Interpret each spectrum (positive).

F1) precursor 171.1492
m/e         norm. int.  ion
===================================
72.0447     438         C3H6NO+
74.9311     41
83.0857     115         C6H11+
88.9527     327
89.0710     678         C3H9N2O+
100.1120    260         C6H14N+
106.9633    90
130.0612    1000
146.0299    75
147.9449    87
148.9435    50
171.1492    853         precursor
Annotation: Likely formula C9H18N2O ([M+H]+, ion C9H19N2O+). RT = 349 s.
Candidates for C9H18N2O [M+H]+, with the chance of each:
- 3-amino-N-cyclohexylpropanamide, NCCC(=O)NC1CCCCC1: 0.21
- 3-amino-N-(1-methylcyclopentyl)propanamide, CC1(NC(=O)CCN)CCCC1: 0.05
- 2-amino-N-cyclohexylpropanamide, CC(N)C(=O)NC1CCCCC1: 0.03
- 3-Cyclohexyl-1,1-dimethylurea, CN(C)C(=O)NC1CCCCC1: 0.03
- none of these: 0.68

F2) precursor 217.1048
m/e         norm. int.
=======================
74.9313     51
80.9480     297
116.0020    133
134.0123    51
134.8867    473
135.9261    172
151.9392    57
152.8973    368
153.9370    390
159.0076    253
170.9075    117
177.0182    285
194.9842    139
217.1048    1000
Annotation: Likely inorganic or metal-containing ion. This scan alone may not settle the call. RT = 352 s

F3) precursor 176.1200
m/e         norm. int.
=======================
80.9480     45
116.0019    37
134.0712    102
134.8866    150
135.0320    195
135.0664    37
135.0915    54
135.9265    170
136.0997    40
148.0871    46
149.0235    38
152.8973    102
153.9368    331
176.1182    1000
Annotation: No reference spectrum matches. No confident formula. Small ions: 135.0915 C8H11N2+, 134.0712 C7H8N3+. RT = 352 s

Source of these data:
Source given for the study: environmental samples
Mass spectrometer: Q Exactive
Preparation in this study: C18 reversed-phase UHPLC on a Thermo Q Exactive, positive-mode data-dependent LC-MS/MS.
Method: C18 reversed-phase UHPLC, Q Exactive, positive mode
Dataset: EMP 500 Metabolomics
